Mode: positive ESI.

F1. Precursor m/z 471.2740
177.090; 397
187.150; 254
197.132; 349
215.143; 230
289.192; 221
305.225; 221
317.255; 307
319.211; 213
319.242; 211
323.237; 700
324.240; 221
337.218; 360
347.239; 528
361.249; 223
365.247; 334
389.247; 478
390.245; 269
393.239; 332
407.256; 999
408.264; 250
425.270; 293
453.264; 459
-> The ion is C28H39O6+. Retention time: 308 s.

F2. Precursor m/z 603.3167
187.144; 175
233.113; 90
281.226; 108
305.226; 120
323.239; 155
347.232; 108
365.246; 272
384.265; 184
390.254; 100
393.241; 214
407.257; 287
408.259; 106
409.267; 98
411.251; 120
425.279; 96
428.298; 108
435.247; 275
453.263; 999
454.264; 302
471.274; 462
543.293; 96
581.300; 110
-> Ion formula probably C33H47O10+. (p = 0.81). Retention time: 309 s.
Peak assignments: 543.293 C31H43O8+; 471.274 C28H39O6+; 453.263 C28H37O5+; 411.251 C26H35O4+; 407.257 C27H35O3+; 393.241 C26H33O3+; 390.254 C27H34O2+•; 384.265 C25H36O3+•; 365.246 C25H33O2+; 305.226 C23H29+; 281.226 C21H29+

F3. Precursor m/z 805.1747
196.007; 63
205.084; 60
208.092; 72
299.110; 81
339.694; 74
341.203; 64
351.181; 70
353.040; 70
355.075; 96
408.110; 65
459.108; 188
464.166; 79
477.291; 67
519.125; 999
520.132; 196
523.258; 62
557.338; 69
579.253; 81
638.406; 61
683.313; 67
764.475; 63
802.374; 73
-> Ion formula probably C41H34NaO16+. A better scan would help confirm this. (p = 0.80). Retention time: 311 s.
Peak assignments: 519.125 C26H24NaO10+; 459.108 C26H19O8+; 205.084 C10H14NaO3+

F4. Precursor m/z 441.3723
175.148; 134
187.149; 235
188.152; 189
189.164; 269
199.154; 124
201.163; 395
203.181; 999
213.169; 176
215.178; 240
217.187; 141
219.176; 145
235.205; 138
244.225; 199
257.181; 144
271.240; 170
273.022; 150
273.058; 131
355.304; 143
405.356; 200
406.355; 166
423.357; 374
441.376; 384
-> The ion is C30H49O2+. Retention time: 313 s.

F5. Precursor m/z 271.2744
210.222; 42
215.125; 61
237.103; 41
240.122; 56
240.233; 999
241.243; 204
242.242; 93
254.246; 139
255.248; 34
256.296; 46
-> [M+H]+ of C16H34N2O; a weak lead is N-[3-(methylamino)propyl]dodecanamide, CCCCCCCCCCCC(=O)NCCCNC or something close to it. A better scan would help confirm this. (p = 0.60). Retention time: 316 s.
Candidates for C16H34N2O [M+H]+, with the chance of each: N-[3-(methylamino)propyl]dodecanamide, CCCCCCCCCCCC(=O)NCCCNC: 0.60; none of these: 0.40
Peak assignments: 254.246 C16H32NO+; 240.233 C15H30NO+; 210.222 C14H28N+

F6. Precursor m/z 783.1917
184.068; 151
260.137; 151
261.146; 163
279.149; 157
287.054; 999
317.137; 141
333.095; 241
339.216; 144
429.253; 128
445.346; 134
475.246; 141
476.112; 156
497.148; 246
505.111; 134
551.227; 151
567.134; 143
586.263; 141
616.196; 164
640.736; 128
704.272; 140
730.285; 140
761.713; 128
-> Ion formula probably C41H35O16+. Another ion of the same compound would help confirm this. Retention time: 316 s.

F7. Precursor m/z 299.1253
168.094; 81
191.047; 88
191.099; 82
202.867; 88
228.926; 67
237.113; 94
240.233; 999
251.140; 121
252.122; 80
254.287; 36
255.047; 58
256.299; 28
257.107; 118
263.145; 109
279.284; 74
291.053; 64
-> The ion is C16H20NaO4+. Another ion of the same compound would help confirm this. Much of the strong signal is not assigned to this ion. Retention time: 317 s.

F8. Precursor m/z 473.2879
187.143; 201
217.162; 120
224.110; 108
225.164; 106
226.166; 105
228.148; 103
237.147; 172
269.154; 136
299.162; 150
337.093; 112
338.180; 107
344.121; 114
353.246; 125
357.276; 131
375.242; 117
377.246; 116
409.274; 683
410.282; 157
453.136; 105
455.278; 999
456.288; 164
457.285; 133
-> Ion formula probably C28H41O6+. A better scan would help confirm this. (p = 0.75). Retention time: 327 s.
Peak assignments: 456.288 C28H40O5+•; 455.278 C28H39O5+; 410.282 C27H38O3+•; 409.274 C27H37O3+; 377.246 C26H33O2+; 353.246 C24H33O2+; 269.154 C18H21O2+; 237.147 C14H21O3+; 225.164 C17H21+

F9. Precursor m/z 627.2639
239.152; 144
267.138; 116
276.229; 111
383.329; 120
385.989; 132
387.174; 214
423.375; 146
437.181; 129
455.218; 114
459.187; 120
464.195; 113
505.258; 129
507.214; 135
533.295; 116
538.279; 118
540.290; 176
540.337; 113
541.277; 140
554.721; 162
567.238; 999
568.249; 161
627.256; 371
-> Ion formula probably C28H44NaO14+. A better scan would help confirm this. Retention time: 338 s.

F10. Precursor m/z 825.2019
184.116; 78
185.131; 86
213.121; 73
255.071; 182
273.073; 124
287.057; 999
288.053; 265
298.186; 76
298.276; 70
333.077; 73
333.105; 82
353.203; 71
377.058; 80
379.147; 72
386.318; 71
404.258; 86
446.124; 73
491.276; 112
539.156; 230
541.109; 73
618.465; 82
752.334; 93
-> Ion formula probably C43H37O17+. A better scan would help confirm this. Retention time: 339 s.

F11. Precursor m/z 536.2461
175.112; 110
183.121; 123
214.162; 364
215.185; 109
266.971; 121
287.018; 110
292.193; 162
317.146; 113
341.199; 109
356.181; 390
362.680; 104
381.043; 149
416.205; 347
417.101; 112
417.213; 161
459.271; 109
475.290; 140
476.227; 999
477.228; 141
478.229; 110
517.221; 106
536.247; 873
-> Ion formula probably C25H39NNaO10+. A better scan would help confirm this. (p = 0.78). Retention time: 339 s.
Peak assignments: 536.247 precursor; 417.213 C20H33O9+; 356.181 C19H27NNaO4+; 175.112 C12H15O+

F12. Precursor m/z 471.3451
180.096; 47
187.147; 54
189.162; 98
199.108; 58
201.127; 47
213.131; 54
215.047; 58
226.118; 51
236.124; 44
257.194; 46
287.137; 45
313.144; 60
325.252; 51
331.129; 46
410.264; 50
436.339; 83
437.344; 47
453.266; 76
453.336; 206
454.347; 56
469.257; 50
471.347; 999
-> Ion formula probably C30H47O4+. Retention time: 345 s.

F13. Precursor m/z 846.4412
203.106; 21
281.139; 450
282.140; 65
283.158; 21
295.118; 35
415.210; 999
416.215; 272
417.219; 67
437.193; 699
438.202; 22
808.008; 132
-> Ion formula probably C48H64NO12+. Another ion of the same compound would help confirm this. (p = 0.73). Retention time: 349 s.
Peak assignments: 415.210 C24H31O6+; 281.139 C15H21O5+

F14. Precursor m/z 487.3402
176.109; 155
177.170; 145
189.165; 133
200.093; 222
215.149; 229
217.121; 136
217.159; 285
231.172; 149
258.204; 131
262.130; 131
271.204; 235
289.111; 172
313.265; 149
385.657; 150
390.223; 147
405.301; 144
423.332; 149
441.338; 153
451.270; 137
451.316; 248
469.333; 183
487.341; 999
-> The ion is C30H47O5+. Much of the strong signal is not assigned to this ion. Retention time: 350 s.

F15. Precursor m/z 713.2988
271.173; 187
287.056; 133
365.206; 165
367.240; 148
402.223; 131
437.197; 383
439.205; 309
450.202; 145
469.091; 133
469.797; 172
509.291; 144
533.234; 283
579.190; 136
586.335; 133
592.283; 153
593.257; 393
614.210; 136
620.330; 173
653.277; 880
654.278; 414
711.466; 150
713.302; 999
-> Ion formula probably C32H50NaO16+. A better scan would help confirm this. Retention time: 350 s.

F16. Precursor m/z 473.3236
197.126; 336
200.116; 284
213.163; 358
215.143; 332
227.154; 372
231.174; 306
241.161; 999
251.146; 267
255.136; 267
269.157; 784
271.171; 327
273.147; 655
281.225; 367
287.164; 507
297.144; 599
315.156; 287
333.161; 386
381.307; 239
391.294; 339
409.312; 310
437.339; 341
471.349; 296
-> Ion formula probably C29H45O5+. A better scan would help confirm this. Much of the strong signal is not assigned to this ion. Retention time: 353 s.

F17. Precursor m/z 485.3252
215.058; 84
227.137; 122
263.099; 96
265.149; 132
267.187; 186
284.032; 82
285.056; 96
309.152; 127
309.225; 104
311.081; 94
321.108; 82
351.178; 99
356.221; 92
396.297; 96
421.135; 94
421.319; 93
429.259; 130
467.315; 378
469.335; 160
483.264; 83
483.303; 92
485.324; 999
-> Ion formula probably C30H45O5+. Retention time: 355 s.

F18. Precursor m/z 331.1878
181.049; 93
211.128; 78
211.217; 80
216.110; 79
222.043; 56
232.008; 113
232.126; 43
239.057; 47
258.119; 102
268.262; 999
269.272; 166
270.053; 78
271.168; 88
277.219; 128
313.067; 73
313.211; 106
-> Ion formula probably C18H28NaO4+. Another ion of the same compound would help confirm this. Much of the strong signal is not assigned to this ion. Retention time: 357 s.

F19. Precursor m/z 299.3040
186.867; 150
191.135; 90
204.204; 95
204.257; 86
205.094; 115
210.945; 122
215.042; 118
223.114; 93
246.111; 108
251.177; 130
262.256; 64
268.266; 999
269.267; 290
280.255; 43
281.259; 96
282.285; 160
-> The ion is C18H39N2O+. A better scan would help confirm this. Much of the strong signal is not assigned to this ion. Retention time: 358 s.

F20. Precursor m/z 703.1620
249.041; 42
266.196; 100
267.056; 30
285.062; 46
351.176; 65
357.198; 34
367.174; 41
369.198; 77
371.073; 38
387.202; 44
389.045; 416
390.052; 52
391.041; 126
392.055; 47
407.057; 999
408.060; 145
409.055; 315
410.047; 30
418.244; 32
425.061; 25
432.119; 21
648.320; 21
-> Tentative formulas, best first: C28H35N2O17S+ (score 0.10, explains 100%). Retention time: 363 s.

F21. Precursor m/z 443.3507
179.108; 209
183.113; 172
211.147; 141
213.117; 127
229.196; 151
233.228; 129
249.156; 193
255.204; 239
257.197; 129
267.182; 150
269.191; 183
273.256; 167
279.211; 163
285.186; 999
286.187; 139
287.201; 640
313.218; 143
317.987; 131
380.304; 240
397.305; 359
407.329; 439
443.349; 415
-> Ion formula probably C29H47O3+. Retention time: 366 s.

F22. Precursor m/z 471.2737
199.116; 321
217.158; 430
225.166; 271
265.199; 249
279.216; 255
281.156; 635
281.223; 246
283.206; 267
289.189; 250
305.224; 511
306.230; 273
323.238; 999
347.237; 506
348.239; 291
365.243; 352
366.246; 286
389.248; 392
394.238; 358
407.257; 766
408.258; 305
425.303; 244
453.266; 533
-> Ion formula probably C26H40NaO6+. A better scan would help confirm this. Retention time: 370 s.

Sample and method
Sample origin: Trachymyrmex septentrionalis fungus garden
MS platform: maXis
Extract: dichloromethane/methanol
Material: fungus garden
Method: C18 reversed phase, ESI, maXis Q-TOF
Data set: NSF T septentrionalis Fungus Gardens Extracts 01
Repository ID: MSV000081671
